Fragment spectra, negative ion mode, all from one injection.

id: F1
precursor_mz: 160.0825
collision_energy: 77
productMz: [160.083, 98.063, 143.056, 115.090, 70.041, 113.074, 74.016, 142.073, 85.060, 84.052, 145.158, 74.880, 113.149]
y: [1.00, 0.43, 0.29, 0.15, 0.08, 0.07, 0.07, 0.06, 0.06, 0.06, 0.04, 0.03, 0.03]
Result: Mass differences fit NH3 to 143.056, H2O to 142.073. RT = 629 s

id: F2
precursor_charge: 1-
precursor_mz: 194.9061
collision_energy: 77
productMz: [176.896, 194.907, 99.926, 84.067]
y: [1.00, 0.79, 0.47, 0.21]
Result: Reads as inorganic or metal-containing ion. This scan alone may not settle the call. RT = 629 s

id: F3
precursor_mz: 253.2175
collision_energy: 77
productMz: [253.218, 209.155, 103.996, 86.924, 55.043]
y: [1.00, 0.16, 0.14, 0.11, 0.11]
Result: Likely formula C16H30O2 ([M-H]-, ion C16H29O2-). RT = 630 s

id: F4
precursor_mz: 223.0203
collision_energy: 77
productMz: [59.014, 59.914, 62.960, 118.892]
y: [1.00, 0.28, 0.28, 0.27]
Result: Reads as inorganic or metal-containing ion. RT = 630 s

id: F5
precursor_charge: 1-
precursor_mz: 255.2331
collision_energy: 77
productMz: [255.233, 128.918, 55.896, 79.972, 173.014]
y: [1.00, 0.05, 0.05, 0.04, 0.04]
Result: Ion formula C16H31O2-; adduct and structure open. RT = 631 s

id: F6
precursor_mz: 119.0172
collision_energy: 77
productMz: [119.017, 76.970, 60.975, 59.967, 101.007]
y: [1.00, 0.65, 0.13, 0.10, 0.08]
ion: ["C4H7O2S- (precursor)", "CHO2S- (C3H6 lost)", "CHOS- (C3H6O lost)", null, "C4H5OS- (H2O lost)"]
Result: Best ion formula, uncertain: C4H7O2S-. Class: Sulfonyls. RT = 632 s

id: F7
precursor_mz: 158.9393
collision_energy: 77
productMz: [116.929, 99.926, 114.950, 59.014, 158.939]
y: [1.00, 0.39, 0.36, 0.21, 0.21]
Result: Reads as inorganic or metal-containing ion. RT = 632 s

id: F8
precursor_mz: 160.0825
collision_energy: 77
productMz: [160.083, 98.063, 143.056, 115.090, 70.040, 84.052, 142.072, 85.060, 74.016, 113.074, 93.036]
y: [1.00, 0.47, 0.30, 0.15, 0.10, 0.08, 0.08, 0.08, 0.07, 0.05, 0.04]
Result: Mass differences fit NH3 to 143.056, H2O to 142.072. RT = 632 s

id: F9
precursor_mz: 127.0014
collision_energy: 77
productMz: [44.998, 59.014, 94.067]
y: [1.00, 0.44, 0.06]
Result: Likely salt cluster ion: C3H4O4Na-. This scan alone may not settle the call. RT = 632 s

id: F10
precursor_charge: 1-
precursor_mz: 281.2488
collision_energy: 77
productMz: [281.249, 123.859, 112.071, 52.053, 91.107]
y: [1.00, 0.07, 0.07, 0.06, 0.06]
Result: Ion formula C18H33O2-; adduct and structure open. RT = 632 s

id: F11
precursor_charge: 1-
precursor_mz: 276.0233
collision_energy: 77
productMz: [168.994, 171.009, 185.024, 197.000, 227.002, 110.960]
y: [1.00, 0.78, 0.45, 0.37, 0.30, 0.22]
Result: Likely copper adduct ion: CuC9H15N3OS-. RT = 632 s

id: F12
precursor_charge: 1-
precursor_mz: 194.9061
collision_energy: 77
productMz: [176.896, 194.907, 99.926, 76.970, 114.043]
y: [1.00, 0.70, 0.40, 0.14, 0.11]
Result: Reads as inorganic or metal-containing ion. RT = 633 s

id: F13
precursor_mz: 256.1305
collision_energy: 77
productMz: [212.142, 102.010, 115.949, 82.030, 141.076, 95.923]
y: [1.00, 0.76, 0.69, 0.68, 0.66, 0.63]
ion: ["C10H18N3O2- (CO2 lost)", null, null, "C4H4NO-", null, null]
Result: [M-H]- of C11H19N3O4; a weak lead is PyroGlu-Lys, NCCCCC(NC(=O)C1CCC(=O)N1)C(=O)O or something close to it. Class: Carboxylic acids and derivatives. This scan alone may not settle the call. RT = 633 s.
Candidates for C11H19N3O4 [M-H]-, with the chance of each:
PyroGlu-Lys, NCCCCC(NC(=O)C1CCC(=O)N1)C(=O)O 64%
other 36%

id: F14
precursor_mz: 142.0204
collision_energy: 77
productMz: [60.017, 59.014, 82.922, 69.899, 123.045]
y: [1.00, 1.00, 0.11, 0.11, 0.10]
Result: Unknown. RT = 635 s

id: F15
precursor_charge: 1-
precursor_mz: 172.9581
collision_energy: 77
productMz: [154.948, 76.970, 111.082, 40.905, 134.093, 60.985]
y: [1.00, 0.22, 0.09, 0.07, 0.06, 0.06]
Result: Reads as inorganic or metal-containing ion. RT = 635 s

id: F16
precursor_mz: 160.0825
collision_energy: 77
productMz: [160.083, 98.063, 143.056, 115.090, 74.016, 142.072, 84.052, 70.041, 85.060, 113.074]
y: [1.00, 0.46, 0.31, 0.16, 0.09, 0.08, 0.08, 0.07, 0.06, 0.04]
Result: Mass differences fit NH3 to 143.056, H2O to 142.072. RT = 635 s

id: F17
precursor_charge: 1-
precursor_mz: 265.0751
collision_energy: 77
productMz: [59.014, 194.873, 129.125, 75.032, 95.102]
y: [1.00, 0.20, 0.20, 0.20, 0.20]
ion: ["C2H3O2-", null, null, null, null]
Result: Best ion formula, uncertain: C10H17O6S-. This scan alone may not settle the call. RT = 635 s

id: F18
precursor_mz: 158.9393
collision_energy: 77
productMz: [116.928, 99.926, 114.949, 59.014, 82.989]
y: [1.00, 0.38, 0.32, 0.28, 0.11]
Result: Reads as inorganic or metal-containing ion. RT = 635 s

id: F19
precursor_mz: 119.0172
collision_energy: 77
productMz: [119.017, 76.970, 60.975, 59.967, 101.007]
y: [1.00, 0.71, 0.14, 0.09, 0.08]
ion: ["C4H7O2S- (precursor)", "CHO2S- (C3H6 lost)", "CHOS- (C3H6O lost)", null, "C4H5OS- (H2O lost)"]
Result: Best ion formula, uncertain: C4H7O2S-. RT = 635 s

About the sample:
Species: Escherichia coli
Instrument: Thermo Orbitrap Exploris 240
Sample: strain: clinical isolate; time: 2 h; dose: 4x MIC; material: bacterial cell pellet
Title: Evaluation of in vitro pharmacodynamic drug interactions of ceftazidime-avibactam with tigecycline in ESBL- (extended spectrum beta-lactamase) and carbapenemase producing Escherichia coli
